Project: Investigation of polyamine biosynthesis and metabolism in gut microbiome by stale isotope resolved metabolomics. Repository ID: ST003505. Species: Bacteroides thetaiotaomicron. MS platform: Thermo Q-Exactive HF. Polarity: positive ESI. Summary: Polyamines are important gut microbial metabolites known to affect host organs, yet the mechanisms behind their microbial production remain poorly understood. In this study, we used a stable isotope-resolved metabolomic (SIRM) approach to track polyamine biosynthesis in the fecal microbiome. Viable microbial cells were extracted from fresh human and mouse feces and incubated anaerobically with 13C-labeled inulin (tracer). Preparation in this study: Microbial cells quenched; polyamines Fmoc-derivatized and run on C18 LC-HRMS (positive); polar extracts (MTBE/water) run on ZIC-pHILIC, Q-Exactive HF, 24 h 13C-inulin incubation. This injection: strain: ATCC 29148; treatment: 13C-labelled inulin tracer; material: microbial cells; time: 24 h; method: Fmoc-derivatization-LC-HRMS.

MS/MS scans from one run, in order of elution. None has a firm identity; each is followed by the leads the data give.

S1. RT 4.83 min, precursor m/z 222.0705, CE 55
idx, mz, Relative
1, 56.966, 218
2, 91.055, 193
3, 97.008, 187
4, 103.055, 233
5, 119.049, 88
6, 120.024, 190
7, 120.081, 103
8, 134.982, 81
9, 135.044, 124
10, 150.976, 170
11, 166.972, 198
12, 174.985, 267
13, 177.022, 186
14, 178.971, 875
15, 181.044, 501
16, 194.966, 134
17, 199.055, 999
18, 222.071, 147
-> Small ions: 120.081 C8H10N+, 103.055 C8H7+, 91.055 C7H7+. Formula: undetermined. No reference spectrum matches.

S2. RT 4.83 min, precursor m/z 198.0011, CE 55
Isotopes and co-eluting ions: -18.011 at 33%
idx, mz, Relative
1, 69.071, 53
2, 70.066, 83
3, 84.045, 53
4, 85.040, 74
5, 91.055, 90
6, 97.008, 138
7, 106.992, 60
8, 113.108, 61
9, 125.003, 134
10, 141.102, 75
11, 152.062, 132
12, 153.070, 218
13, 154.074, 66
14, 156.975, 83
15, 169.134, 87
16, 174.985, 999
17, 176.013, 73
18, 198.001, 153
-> Probably not a sample metabolite as such: calcium adduct ion, CaC5H8N3OS+. Estimated probability 0.57.

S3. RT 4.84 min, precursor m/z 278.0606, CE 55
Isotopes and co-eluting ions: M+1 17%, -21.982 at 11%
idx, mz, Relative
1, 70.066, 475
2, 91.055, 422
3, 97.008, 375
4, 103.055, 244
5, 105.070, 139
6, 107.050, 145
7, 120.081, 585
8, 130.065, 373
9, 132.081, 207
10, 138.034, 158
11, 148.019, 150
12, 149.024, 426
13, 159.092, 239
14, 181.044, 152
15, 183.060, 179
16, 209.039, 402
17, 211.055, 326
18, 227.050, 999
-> Small ions: 159.092 C10H11N2+, 132.081 C9H10N+, 130.065 C9H8N+, 120.081 C8H10N+, 107.050 C7H7O+, 105.070 C8H9+, 103.055 C8H7+, 91.055 C7H7+. Formula: undetermined. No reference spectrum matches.

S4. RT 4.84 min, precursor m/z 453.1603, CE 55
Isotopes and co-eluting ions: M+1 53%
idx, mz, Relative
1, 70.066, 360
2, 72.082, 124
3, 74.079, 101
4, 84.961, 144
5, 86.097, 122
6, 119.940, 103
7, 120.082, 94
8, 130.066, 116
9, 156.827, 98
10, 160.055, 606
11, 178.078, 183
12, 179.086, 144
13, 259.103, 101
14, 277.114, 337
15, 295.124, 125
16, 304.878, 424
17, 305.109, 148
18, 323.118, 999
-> Small ions: 130.066 C9H8N+, 120.082 C8H10N+. Formula: undetermined. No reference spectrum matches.

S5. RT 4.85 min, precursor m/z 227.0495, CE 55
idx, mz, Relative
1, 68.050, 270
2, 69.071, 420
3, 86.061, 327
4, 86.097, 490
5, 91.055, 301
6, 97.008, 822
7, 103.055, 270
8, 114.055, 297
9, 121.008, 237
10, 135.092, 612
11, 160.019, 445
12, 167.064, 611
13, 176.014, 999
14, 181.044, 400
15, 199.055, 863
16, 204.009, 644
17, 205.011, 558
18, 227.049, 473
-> Mass differences fit CO to 199.055, CH2O2 to 181.044. Small ions: 135.092 C8H11N2+, 114.055 C5H8NO2+, 103.055 C8H7+, 91.055 C7H7+, 86.061 C4H8NO+, 69.071 C5H9+, 68.050 C4H6N+. Formula: undetermined. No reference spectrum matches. The spectrum may be mixed.

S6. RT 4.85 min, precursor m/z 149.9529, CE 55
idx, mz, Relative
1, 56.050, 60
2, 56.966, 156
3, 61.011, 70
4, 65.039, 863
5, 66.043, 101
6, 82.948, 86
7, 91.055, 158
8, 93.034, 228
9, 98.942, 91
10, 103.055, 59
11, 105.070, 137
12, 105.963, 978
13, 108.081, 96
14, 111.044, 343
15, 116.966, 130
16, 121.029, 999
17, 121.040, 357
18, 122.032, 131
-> Mass differences fit CO2 to 105.963. Formula: undetermined. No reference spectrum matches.

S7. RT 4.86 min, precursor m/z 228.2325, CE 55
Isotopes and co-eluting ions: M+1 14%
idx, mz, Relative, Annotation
1, 55.055, 132, C4H7+ (C10H23NO lost)
2, 56.966, 169, 
3, 62.061, 151, C2H8NO+ (C12H22 lost)
4, 69.071, 999, C5H9+ (C9H21NO lost)
5, 70.066, 276, C4H8N+ (C10H22O lost)
6, 83.086, 174, C6H11+ (C8H19NO lost)
7, 86.097, 98, C5H12N+ (C9H18O lost)
8, 91.055, 84, 
9, 97.008, 98, 
10, 97.102, 93, C7H13+ (C7H17NO lost)
11, 120.081, 120, 
12, 155.061, 238, 
13, 172.031, 85, 
14, 181.097, 164, 
15, 183.056, 147, 
16, 201.066, 136, 
17, 205.011, 405, 
18, 228.232, 785, precursor
-> C14H30NO+; most likely C14H29NO as [M+H]+. No structure assigned. Estimated probability 0.81.

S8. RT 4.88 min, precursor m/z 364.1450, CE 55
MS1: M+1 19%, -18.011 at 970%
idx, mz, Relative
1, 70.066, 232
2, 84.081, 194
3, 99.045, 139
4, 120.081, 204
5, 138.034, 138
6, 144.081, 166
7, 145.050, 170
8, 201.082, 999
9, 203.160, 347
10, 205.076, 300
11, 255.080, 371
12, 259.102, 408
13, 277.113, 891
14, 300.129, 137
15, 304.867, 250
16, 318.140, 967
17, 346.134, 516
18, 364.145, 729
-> Mass differences fit CH2O2 to 318.140, CH2O2 + H2O to 300.129. Small ions: 145.050 C6H9O4+, 144.081 C10H10N+, 120.081 C8H10N+, 99.045 C5H7O2+, 84.081 C5H10N+. Formula: undetermined. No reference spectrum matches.

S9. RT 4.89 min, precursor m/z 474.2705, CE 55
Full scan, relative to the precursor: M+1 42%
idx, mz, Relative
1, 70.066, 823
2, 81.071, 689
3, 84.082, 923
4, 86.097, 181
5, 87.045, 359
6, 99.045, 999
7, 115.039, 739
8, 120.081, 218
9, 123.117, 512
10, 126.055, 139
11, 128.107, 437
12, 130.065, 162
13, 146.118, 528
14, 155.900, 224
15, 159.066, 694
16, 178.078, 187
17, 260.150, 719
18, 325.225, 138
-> Ranked ion formulas (unconfirmed): C23H40NO9+, score 0.78. Assuming C23H40NO9+: peaks explained: 260.150 C12H22NO5+, 159.066 C7H11O4+, 123.117 C9H15+, 115.039 C5H7O3+, 99.045 C5H7O2+, 87.045 C4H7O2+, 81.071 C6H9+. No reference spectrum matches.

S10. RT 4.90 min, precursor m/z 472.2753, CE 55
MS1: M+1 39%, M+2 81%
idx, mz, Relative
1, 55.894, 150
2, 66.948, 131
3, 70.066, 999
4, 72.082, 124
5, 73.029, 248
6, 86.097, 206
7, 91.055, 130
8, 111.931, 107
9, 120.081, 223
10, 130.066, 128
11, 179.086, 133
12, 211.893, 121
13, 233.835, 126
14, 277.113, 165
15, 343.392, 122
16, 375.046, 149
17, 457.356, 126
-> Small ions: 130.066 C9H8N+, 120.081 C8H10N+, 91.055 C7H7+, 86.097 C5H12N+, 70.066 C4H8N+. Ranked ion formulas (unconfirmed): C20H42NO11+, score 0.20. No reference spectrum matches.

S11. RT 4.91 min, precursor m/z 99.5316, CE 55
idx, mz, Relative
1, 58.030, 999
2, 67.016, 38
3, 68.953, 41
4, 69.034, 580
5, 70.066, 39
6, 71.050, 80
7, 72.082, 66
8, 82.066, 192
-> Formula: undetermined. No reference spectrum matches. The spectrum may be mixed.

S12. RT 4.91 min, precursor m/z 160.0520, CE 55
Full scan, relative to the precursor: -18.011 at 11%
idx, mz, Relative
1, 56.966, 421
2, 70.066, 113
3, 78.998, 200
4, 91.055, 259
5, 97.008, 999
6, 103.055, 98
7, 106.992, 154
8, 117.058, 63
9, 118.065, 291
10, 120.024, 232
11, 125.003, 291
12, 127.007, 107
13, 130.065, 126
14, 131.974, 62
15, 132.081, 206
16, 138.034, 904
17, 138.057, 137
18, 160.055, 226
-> Probably not a sample metabolite as such: calcium adduct ion, CaC4H12N2O2+. Estimated probability 0.57.

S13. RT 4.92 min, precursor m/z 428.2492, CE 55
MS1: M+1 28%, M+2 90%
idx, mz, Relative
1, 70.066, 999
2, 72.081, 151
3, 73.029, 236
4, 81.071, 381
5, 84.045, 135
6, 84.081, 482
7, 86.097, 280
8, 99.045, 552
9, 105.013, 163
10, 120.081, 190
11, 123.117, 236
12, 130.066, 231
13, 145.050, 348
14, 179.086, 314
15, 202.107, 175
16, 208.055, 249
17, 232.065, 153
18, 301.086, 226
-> Small ions: 130.066 C9H8N+, 123.117 C9H15+, 120.081 C8H10N+, 99.045 C5H7O2+, 86.097 C5H12N+, 84.081 C5H10N+, 84.045 C4H6NO+, 81.071 C6H9+, 73.029 C3H5O2+, 72.081 C4H10N+, 70.066 C4H8N+. Formula: undetermined. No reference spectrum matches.

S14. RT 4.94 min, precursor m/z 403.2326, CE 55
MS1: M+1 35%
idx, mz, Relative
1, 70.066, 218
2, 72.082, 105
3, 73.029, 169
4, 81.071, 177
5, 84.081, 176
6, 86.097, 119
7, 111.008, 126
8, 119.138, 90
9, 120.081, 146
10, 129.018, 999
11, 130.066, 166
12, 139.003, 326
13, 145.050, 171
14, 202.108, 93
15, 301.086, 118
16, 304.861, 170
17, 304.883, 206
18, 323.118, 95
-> Small ions: 145.050 C6H9O4+, 130.066 C9H8N+, 129.018 C5H5O4+, 120.081 C8H10N+, 111.008 C5H3O3+, 86.097 C5H12N+, 84.081 C5H10N+, 81.071 C6H9+, 72.082 C4H10N+. Formula: undetermined. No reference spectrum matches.

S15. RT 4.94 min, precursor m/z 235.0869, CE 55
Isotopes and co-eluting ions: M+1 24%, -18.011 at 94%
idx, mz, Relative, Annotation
1, 56.966, 139, 
2, 57.071, 80, 
3, 84.960, 77, 
4, 91.055, 296, C7H7+ (C8H4N2O lost)
5, 97.008, 183, 
6, 97.968, 99, 
7, 103.055, 80, C8H7+ (C7H4N2O lost)
8, 105.070, 98, 
9, 115.978, 128, 
10, 118.066, 90, 
11, 120.081, 151, 
12, 157.076, 116, 
13, 181.044, 130, 
14, 199.055, 385, 
15, 200.058, 89, 
16, 206.084, 999, C14H10N2+•
17, 207.092, 740, C14H11N2+ (CO lost)
18, 235.087, 770, precursor
-> Tentative composition C15H11N2O+. The call may need more than this one scan. Estimated probability 0.84.
